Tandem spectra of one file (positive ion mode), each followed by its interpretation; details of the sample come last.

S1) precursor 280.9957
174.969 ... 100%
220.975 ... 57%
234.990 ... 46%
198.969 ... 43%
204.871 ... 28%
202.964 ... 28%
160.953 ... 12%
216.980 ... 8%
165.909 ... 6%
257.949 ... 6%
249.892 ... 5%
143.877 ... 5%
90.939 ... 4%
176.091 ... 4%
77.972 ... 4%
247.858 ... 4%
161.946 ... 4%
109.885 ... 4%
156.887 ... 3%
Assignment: Reads as inorganic or metal-containing ion. Confidence 0.80. Elutes at 6 s.

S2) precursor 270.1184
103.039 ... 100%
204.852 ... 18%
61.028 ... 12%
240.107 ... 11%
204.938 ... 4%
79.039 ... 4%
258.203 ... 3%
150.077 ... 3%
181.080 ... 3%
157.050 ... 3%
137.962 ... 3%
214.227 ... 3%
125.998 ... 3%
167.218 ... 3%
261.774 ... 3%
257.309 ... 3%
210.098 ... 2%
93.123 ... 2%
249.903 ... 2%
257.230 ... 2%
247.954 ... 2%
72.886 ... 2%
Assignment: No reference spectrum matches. Tentative formulas, best first: C9H20NO8+ 0.36. Neutral losses: CH2O to 240.107. By mass alone: 103.039 C4H7O3+, 61.028 C2H5O2+. Elutes at 2 s.

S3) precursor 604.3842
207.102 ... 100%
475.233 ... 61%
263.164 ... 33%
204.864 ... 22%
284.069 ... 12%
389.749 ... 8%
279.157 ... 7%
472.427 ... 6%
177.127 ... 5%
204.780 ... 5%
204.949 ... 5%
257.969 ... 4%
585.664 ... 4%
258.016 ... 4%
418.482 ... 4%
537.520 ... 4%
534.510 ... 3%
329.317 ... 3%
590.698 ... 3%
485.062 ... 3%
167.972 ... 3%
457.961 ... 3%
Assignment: Tentatively Cc1cc(CCC(=O)OCCOCCOCCOC(=O)CCc2cc(C)c(O)c(C(C)(C)C)c2)cc(C(C)(C)C)c1O or a related isomer (C34H50O8, [M+NH4]+). The call may need more than this one scan. Confidence 0.55. Elutes at 45 s.
Assigned peaks: 475.233 = C26H35O8+; 263.164 = C16H23O3+; 207.102 = C12H15O3+; 177.127 = C12H17O+
Ranked candidates for C34H50O8 [M+NH4]+: Cc1cc(CCC(=O)OCCOCCOCCOC(=O)CCc2cc(C)c(O)c(C(C)(C)C)c2)cc(C(C)(C)C)c1O (0.44); none of these (0.56)

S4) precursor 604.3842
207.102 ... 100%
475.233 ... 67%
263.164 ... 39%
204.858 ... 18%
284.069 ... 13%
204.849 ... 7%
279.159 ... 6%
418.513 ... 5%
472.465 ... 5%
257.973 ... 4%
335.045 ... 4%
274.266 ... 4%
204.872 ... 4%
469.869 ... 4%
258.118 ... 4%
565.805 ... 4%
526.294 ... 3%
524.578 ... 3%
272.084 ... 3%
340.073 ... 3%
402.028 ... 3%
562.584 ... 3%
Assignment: [M+NH4]+ of C34H50O8, probably Cc1cc(CCC(=O)OCCOCCOCCOC(=O)CCc2cc(C)c(O)c(C(C)(C)C)c2)cc(C(C)(C)C)c1O. Likely class: Benzene and substituted derivatives. Confidence 0.78. Elutes at 11 s.
Assigned peaks: 475.233 = C26H35O8+; 279.159 = C16H23O4+; 263.164 = C16H23O3+; 207.102 = C12H15O3+
Ranked candidates for C34H50O8 [M+NH4]+: Cc1cc(CCC(=O)OCCOCCOCCOC(=O)CCc2cc(C)c(O)c(C(C)(C)C)c2)cc(C(C)(C)C)c1O (0.78); none of these (0.22)

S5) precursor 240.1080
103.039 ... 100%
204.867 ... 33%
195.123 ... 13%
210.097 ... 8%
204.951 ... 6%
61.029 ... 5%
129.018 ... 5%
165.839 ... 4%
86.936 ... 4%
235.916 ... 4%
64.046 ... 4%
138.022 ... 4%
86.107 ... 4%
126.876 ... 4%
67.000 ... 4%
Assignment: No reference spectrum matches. No formula scored well. By mass alone: 103.039 C4H7O3+, 61.029 C2H5O2+. Elutes at 37 s.

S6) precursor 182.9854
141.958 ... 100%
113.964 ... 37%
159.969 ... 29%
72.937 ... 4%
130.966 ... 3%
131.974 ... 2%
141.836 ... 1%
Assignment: Reads as inorganic or metal-containing ion. Confidence 0.80. Elutes at 13 s.

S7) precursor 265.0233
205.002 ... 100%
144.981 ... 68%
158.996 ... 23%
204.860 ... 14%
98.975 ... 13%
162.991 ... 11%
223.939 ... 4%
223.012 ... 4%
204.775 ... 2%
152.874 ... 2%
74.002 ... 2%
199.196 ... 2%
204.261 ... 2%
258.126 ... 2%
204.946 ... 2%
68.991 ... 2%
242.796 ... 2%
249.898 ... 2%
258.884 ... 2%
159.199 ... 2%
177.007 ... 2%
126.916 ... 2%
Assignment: Reads as metal adduct ion. Confidence 0.71. Elutes at 9 s.

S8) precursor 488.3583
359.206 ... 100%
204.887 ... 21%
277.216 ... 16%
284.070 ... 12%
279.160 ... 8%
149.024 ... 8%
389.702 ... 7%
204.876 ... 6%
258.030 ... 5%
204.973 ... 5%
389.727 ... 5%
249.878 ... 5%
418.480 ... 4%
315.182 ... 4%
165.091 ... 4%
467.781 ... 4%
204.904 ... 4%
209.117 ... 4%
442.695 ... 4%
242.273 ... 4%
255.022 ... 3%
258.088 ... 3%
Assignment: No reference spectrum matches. Tentative formulas, best first: C26H50NO7+ 0.11. Elutes at 107 s.

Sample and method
Species: Chlorella sorokiniana
MS platform: LTQ Orbitrap
Study design: Chlorella sorokiniana cultures were extracted with different organic solvents to compare the metabolites recovered. The design compares extraction solvents with two replicate extractions each.
Extract: acetonitrile
Material: culture
Data set: Thesis - Chapter 3: Extraction Solvent
MassIVE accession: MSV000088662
